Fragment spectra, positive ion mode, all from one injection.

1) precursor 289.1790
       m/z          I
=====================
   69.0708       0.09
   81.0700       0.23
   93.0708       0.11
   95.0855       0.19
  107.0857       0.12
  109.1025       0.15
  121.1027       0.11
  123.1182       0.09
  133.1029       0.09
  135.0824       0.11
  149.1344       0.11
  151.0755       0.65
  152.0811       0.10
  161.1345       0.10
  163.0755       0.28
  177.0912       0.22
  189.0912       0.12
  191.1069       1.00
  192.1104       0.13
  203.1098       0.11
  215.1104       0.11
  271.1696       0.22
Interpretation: Ion C18H25O3+, likely [M+H]+ of C18H24O3; structure open. Confidence 0.77. Retention 4.7 min.
Assigned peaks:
69.0708 C5H9+
81.0700 C6H9+
93.0708 C7H9+
95.0855 C7H11+
107.0857 C8H11+
109.1025 C8H13+
151.0755 C9H11O2+
163.0755 C10H11O2+
177.0912 C11H13O2+
189.0912 C12H13O2+
191.1069 C12H15O2+
271.1696 C18H23O2+

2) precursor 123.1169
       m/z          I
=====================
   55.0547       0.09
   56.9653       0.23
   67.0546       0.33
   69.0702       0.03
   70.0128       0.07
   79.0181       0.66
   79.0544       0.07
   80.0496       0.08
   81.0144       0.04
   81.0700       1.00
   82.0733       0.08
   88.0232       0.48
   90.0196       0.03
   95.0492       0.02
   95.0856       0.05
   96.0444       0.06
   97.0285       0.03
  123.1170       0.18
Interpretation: Ion formula probably C9H15+. Retention 4.7 min.

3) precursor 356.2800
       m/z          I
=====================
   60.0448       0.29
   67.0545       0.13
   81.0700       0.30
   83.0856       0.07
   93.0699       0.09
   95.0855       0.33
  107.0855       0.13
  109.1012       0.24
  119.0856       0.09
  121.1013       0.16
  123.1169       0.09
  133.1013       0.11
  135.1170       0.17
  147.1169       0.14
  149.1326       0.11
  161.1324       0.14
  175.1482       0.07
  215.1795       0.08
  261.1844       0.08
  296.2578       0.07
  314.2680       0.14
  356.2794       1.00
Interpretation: Ion C20H38NO4+, likely [M+H]+ of C20H37NO4; structure open. Confidence 0.75. Retention 4.8 min.
Assigned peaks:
60.0448 C2H6NO+
67.0545 C5H7+
81.0700 C6H9+
83.0856 C6H11+
93.0699 C7H9+
95.0855 C7H11+
107.0855 C8H11+
109.1012 C8H13+
119.0856 C9H11+
123.1169 C9H15+
133.1013 C10H13+
135.1170 C10H15+
147.1169 C11H15+
149.1326 C11H17+
161.1324 C12H17+
175.1482 C13H19+
261.1844 C17H25O2+
296.2578 C18H34NO2+
314.2680 C18H36NO3+
356.2794 C20H38NO4+ (precursor)

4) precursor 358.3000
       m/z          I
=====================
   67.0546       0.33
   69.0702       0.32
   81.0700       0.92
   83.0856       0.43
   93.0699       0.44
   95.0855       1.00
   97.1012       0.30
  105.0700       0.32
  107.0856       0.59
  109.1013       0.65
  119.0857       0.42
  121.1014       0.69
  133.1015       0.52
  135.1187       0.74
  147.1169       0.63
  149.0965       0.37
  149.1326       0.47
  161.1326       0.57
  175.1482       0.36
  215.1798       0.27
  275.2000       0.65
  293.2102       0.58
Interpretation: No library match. No formula scored well. By mass alone: 149.1326 C11H17+, 147.1169 C11H15+, 133.1015 C10H13+, 119.0857 C9H11+, 109.1013 C8H13+, 107.0856 C8H11+, 105.0700 C8H9+, 97.1012 C7H13+, 95.0855 C7H11+, 93.0699 C7H9+, 83.0856 C6H11+, 81.0700 C6H9+, 69.0702 C5H9+, 67.0546 C5H7+. Retention 4.9 min.

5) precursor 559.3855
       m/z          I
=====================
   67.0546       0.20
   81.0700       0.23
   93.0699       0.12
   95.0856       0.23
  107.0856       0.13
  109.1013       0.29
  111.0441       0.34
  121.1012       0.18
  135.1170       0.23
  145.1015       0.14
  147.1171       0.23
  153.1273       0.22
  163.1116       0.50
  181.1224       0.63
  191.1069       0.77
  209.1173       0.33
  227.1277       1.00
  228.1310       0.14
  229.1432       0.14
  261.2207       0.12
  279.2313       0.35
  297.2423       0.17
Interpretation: Ion C30H55O9+, likely [M+H]+ of C30H54O9; structure open. Confidence 0.77. Retention 4.9 min.
Assigned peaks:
67.0546 C5H7+
81.0700 C6H9+
93.0699 C7H9+
95.0856 C7H11+
107.0856 C8H11+
109.1013 C8H13+
111.0441 C6H7O2+
135.1170 C10H15+
145.1015 C11H13+
147.1171 C11H15+
153.1273 C10H17O+
163.1116 C11H15O+
181.1224 C11H17O2+
191.1069 C12H15O2+
209.1173 C12H17O3+
227.1277 C12H19O4+
229.1432 C12H21O4+
261.2207 C18H29O+
279.2313 C18H31O2+
297.2423 C18H33O3+

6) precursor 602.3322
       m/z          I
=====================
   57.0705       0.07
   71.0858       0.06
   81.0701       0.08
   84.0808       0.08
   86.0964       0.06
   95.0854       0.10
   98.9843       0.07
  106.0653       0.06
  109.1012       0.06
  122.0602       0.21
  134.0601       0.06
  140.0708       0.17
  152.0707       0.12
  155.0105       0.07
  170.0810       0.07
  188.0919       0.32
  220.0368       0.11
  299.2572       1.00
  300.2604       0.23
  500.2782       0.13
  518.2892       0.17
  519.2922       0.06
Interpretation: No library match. No formula scored well. By mass alone: 109.1012 C8H13+, 106.0653 C7H8N+, 95.0854 C7H11+, 86.0964 C5H12N+, 84.0808 C5H10N+, 81.0701 C6H9+, 71.0858 C5H11+, 57.0705 C4H9+. Retention 5.0 min.

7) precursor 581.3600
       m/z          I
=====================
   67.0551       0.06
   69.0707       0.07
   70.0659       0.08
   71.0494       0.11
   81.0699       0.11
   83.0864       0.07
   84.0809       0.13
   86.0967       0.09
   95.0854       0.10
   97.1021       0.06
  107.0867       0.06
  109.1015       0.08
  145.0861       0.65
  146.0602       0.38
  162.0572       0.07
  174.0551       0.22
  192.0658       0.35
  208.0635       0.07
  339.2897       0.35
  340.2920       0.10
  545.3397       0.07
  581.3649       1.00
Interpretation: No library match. No formula scored well. Precursor loses 2 H2O to 545.3397. By mass alone: 109.1015 C8H13+, 107.0867 C8H11+, 97.1021 C7H13+, 95.0854 C7H11+, 86.0967 C5H12N+, 84.0809 C5H10N+, 83.0864 C6H11+, 81.0699 C6H9+, 70.0659 C4H8N+, 69.0707 C5H9+, 67.0551 C5H7+. Commonly read as 84.0809 (lysine or pipecolate immonium), though other structures fit. Retention 5.0 min.

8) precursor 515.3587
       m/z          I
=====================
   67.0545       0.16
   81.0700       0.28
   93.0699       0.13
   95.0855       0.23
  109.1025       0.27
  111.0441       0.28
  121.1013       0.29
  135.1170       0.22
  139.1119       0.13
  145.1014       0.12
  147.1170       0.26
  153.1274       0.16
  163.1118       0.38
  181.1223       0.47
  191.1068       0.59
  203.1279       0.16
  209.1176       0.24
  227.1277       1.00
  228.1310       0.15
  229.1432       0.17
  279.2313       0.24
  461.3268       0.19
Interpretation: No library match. Ranked ion formulas (unconfirmed): C28H51O8+ (96% of fragment height). Precursor loses 3 H2O to 461.3268. By mass alone: 147.1170 C11H15+, 145.1014 C11H13+, 135.1170 C10H15+, 109.1025 C8H13+, 95.0855 C7H11+, 93.0699 C7H9+, 81.0700 C6H9+, 67.0545 C5H7+. Retention 5.1 min.

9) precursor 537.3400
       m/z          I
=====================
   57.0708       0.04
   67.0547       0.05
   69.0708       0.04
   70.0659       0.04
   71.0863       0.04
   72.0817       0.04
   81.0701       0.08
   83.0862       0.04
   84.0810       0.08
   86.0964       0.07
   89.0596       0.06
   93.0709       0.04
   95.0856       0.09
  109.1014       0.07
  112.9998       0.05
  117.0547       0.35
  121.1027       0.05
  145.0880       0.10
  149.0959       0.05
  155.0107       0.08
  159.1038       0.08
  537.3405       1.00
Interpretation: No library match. No formula scored well. By mass alone: 117.0547 C5H9O3+, 109.1014 C8H13+, 95.0856 C7H11+, 93.0709 C7H9+, 89.0596 C4H9O2+, 86.0964 C5H12N+, 84.0810 C5H10N+, 83.0862 C6H11+, 81.0701 C6H9+, 72.0817 C4H10N+, 71.0863 C5H11+, 70.0659 C4H8N+, 69.0708 C5H9+, 67.0547 C5H7+, 57.0708 C4H9+. Commonly read as 89.0596 (polyethylene glycol unit), 84.0810 (lysine or pipecolate immonium), though other structures fit. Retention 5.1 min.

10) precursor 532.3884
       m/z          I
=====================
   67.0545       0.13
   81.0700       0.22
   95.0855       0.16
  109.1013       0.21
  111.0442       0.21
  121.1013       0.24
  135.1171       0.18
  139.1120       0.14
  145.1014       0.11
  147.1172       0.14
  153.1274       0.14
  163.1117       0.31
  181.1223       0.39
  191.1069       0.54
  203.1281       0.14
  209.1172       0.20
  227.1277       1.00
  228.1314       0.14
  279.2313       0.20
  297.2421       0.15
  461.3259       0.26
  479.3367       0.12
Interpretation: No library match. Ranked ion formulas (unconfirmed): C28H54NO8+ (96% of fragment height). By mass alone: 147.1172 C11H15+, 145.1014 C11H13+, 135.1171 C10H15+, 109.1013 C8H13+, 95.0855 C7H11+, 81.0700 C6H9+, 67.0545 C5H7+. Retention 5.1 min.

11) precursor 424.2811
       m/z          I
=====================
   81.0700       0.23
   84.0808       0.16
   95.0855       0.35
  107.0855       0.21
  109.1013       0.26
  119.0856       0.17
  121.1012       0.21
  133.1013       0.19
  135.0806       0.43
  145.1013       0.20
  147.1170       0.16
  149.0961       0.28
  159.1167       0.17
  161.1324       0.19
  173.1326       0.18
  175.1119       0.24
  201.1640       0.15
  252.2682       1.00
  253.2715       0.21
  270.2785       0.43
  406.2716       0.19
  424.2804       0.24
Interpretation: A weak lead: LPE O-15:1, C20H42NO6P, [M+H]+. Confidence 0.66. Retention 5.1 min.
Assigned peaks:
81.0700 C6H9+
84.0808 C5H10N+
95.0855 C7H11+
107.0855 C8H11+
109.1013 C8H13+
119.0856 C9H11+
133.1013 C10H13+
135.0806 C9H11O+
145.1013 C11H13+
147.1170 C11H15+
149.0961 C10H13O+
159.1167 C12H15+
161.1324 C12H17+
173.1326 C13H17+
175.1119 C12H15O+
201.1640 C15H21+
252.2682 C17H34N+
270.2785 C17H36NO+
406.2716 C20H41NO5P+
424.2804 C20H43NO6P+ (precursor)

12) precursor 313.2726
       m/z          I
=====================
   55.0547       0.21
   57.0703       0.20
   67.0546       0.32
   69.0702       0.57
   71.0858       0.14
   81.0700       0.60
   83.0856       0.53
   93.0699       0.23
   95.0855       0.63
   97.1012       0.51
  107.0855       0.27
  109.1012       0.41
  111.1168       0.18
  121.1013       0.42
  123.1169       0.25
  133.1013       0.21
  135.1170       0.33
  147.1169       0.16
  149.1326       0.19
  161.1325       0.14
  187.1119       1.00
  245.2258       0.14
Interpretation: Composition C19H37O3+; not identified further. Class: Fatty Acyls. May be an in-source fragment. Confidence 1.00. Retention 5.1 min.
Assigned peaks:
55.0547 C4H7+
57.0703 C4H9+
67.0546 C5H7+
69.0702 C5H9+
71.0858 C5H11+
81.0700 C6H9+
83.0856 C6H11+
93.0699 C7H9+
95.0855 C7H11+
97.1012 C7H13+
107.0855 C8H11+
109.1012 C8H13+
111.1168 C8H15+
123.1169 C9H15+
133.1013 C10H13+
135.1170 C10H15+
147.1169 C11H15+
149.1326 C11H17+
161.1325 C12H17+
245.2258 C18H29+

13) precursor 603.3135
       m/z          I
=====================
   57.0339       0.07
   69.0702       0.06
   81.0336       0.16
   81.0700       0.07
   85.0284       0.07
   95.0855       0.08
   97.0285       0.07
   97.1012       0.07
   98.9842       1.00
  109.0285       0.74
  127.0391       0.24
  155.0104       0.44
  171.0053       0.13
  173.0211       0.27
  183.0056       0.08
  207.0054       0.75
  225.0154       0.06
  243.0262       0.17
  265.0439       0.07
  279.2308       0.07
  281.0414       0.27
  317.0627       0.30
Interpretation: Ion formula probably C26H52O13P+. Confidence 0.54. Retention 5.1 min.
Assigned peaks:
57.0339 C3H5O+
69.0702 C5H9+
81.0336 C5H5O+
81.0700 C6H9+
85.0284 C4H5O2+
95.0855 C7H11+
97.0285 C5H5O2+
97.1012 C7H13+
98.9842 H4O4P+
109.0285 C6H5O2+
127.0391 C6H7O3+
155.0104 C3H8O5P+
171.0053 C3H8O6P+
173.0211 C3H10O6P+
183.0056 C4H8O6P+
207.0054 C6H8O6P+
225.0154 C6H10O7P+
243.0262 C6H12O8P+
279.2308 C18H31O2+
281.0414 C9H14O8P+
317.0627 C9H18O10P+

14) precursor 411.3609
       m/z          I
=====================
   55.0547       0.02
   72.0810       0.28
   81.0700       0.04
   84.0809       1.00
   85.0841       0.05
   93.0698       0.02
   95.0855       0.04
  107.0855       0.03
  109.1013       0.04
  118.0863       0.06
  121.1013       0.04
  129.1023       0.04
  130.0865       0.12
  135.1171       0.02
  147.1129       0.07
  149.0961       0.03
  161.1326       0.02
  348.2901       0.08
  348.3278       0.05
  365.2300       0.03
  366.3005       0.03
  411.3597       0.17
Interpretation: A weak lead: FA 18:1 amide of lysine, C24H46N2O3, [M+H]+. Confidence 0.61. Retention 5.2 min.
Assigned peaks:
72.0810 C4H10N+
84.0809 C5H10N+
95.0855 C7H11+
118.0863 C5H12NO2+
130.0865 C6H12NO2+
147.1129 C6H15N2O2+
348.2901 C22H38NO2+
348.3278 C23H42NO+
411.3597 C24H47N2O3+ (precursor)

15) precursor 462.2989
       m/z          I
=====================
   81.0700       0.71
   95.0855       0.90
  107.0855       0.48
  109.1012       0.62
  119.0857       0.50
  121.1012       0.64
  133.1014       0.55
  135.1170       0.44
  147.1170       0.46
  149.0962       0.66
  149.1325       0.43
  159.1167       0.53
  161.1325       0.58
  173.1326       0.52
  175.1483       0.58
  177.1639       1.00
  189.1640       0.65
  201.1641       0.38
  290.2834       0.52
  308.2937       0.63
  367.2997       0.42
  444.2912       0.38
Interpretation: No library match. Ranked ion formulas (unconfirmed): C30H40NO3+ (100% of fragment height); C23H45NO6P+ (100% of fragment height). Precursor loses H2O to 444.2912. By mass alone: 173.1326 C13H17+, 161.1325 C12H17+, 159.1167 C12H15+, 149.1325 C11H17+, 147.1170 C11H15+, 135.1170 C10H15+, 133.1014 C10H13+, 119.0857 C9H11+, 109.1012 C8H13+, 107.0855 C8H11+, 95.0855 C7H11+, 81.0700 C6H9+. Retention 5.2 min.

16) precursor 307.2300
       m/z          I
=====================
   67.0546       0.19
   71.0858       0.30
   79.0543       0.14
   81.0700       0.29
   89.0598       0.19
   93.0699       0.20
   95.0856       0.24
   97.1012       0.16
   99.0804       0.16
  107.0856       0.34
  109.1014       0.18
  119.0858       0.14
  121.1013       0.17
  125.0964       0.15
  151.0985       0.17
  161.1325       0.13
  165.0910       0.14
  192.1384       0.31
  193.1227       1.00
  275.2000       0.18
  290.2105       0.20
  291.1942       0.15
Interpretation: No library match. No formula scored well. By mass alone: 107.0856 C8H11+, 97.1012 C7H13+, 95.0856 C7H11+, 93.0699 C7H9+, 89.0598 C4H9O2+, 81.0700 C6H9+, 79.0543 C6H7+, 71.0858 C5H11+, 67.0546 C5H7+. Commonly read as 89.0598 (polyethylene glycol unit), though other structures fit. Retention 5.2 min.

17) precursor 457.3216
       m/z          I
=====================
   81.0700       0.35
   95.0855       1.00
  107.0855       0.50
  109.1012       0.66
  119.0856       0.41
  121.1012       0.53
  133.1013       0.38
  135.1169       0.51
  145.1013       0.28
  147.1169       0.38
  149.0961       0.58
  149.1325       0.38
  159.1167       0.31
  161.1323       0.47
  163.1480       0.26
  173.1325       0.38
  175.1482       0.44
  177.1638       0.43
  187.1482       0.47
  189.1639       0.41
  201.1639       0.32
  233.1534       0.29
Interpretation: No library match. Ranked ion formulas (unconfirmed): C31H41N2O+ (96% of fragment height); C29H46O2P+ (100% of fragment height). If right, neutral C31H40N2O, [M+H]+. Under C31H41N2O+: fragment formulas: 201.1639 C15H21+, 189.1639 C14H21+, 187.1482 C14H19+, 177.1638 C13H21+, 175.1482 C13H19+, 173.1325 C13H17+, 163.1480 C12H19+, 161.1323 C12H17+, 159.1167 C12H15+, 149.1325 C11H17+, 149.0961 C10H13O+, 147.1169 C11H15+, 145.1013 C11H13+, 135.1169 C10H15+, 133.1013 C10H13+, 119.0856 C9H11+, 109.1012 C8H13+, 107.0855 C8H11+, 95.0855 C7H11+, 81.0700 C6H9+. Retention 5.2 min.

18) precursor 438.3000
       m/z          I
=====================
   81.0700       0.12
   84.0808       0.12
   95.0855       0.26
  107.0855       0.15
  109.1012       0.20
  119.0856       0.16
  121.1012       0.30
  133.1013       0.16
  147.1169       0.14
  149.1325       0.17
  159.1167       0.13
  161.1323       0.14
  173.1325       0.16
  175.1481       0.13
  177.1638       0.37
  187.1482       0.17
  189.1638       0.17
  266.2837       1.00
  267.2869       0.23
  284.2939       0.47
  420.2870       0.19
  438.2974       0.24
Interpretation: Probably LPE O-16:1, C21H44NO6P, as [M+H]+. A better scan would help confirm this. Confidence 0.75. Retention 5.2 min.
Assigned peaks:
81.0700 C6H9+
84.0808 C5H10N+
95.0855 C7H11+
107.0855 C8H11+
109.1012 C8H13+
119.0856 C9H11+
133.1013 C10H13+
147.1169 C11H15+
149.1325 C11H17+
159.1167 C12H15+
161.1323 C12H17+
173.1325 C13H17+
175.1481 C13H19+
177.1638 C13H21+
187.1482 C14H19+
189.1638 C14H21+
266.2837 C18H36N+
284.2939 C18H38NO+
420.2870 C21H43NO5P+
438.2974 C21H45NO6P+ (precursor)

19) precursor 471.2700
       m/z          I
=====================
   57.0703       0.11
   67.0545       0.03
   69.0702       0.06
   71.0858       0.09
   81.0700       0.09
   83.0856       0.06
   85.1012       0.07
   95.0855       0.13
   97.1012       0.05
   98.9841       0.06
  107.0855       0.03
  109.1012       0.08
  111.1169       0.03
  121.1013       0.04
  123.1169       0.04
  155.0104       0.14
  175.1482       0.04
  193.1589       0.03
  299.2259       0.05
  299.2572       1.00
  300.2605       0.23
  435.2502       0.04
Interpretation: Probably LPG 15:0, C21H43O9P, as [M+H]+. Confidence 0.90. Retention 5.2 min.
Assigned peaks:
57.0703 C4H9+
69.0702 C5H9+
71.0858 C5H11+
81.0700 C6H9+
83.0856 C6H11+
85.1012 C6H13+
95.0855 C7H11+
97.1012 C7H13+
98.9841 H4O4P+
109.1012 C8H13+
123.1169 C9H15+
155.0104 C3H8O5P+
299.2572 C18H35O3+

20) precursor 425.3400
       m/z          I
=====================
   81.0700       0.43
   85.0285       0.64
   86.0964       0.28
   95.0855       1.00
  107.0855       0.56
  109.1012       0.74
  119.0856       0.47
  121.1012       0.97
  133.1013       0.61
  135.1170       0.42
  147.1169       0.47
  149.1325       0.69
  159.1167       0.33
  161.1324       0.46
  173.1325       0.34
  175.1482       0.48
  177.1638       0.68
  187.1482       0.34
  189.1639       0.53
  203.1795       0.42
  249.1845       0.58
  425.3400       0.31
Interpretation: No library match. No formula scored well. By mass alone: 173.1325 C13H17+, 161.1324 C12H17+, 159.1167 C12H15+, 149.1325 C11H17+, 147.1169 C11H15+, 135.1170 C10H15+, 133.1013 C10H13+, 119.0856 C9H11+, 109.1012 C8H13+, 107.0855 C8H11+, 95.0855 C7H11+, 86.0964 C5H12N+, 85.0285 C4H5O2+, 81.0700 C6H9+. Commonly read as 86.0964 (leucine or isoleucine immonium), though other structures fit. Retention 5.3 min.

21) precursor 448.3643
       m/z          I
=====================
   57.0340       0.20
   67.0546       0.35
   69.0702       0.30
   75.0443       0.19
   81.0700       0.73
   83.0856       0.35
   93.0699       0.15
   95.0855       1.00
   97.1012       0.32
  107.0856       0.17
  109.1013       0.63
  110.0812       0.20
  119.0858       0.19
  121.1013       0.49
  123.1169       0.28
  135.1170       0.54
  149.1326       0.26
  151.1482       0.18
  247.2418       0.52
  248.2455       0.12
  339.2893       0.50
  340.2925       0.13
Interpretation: Tentatively Diglyceryl monooleate, CCCCCCCCC=CCCCCCCCC(=O)OCC(O)COCC(O)CO or a related isomer (C24H46O6, [M+NH4]+). Class: Glycerolipids. Confidence 0.51. Retention 5.3 min.
Chance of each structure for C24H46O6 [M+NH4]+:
Diglyceryl monooleate, CCCCCCCCC=CCCCCCCCC(=O)OCC(O)COCC(O)CO: 0.28
[2-(2,3-dihydroxypropoxy)-3-hydroxypropyl] octadec-9-enoate, CCCCCCCCC=CCCCCCCCC(=O)OCC(CO)OCC(O)CO: 0.09
CCCCCCCCC=CCCCCCCCC(=O)OC(CO)COCC(O)CO: 0.06
none of these: 0.57
Assigned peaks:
57.0340 C3H5O+
67.0546 C5H7+
69.0702 C5H9+
75.0443 C3H7O2+
81.0700 C6H9+
83.0856 C6H11+
93.0699 C7H9+
95.0855 C7H11+
97.1012 C7H13+
107.0856 C8H11+
109.1013 C8H13+
119.0858 C9H11+
123.1169 C9H15+
135.1170 C10H15+
149.1326 C11H17+
151.1482 C11H19+
339.2893 C21H39O3+

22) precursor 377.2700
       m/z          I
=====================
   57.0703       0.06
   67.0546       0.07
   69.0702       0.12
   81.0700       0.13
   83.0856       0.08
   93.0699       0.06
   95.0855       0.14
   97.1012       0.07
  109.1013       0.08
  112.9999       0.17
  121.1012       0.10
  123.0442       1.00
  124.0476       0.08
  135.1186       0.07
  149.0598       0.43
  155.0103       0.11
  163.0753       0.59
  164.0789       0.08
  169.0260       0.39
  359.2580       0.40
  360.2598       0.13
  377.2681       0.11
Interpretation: Ion C23H37O4+, likely [M+H]+ of C23H36O4; structure open. Confidence 0.72. Retention 5.4 min.
Assigned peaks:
57.0703 C4H9+
67.0546 C5H7+
69.0702 C5H9+
81.0700 C6H9+
83.0856 C6H11+
93.0699 C7H9+
95.0855 C7H11+
97.1012 C7H13+
109.1013 C8H13+
123.0442 C7H7O2+
149.0598 C9H9O2+
163.0753 C10H11O2+
359.2580 C23H35O3+
377.2681 C23H37O4+ (precursor)

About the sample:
Organism or sample type: Mus musculus
Mass spectrometer: Q Exactive
Material: feces
Treatment: intermittent hypoxia and hypercapnia
Method: RPLC positive mode Q Exactive
Time: age 10 weeks
Medium: high-fat diet
Health: obstructive sleep apnea model
Genotype: Ldlr knockout
Dataset: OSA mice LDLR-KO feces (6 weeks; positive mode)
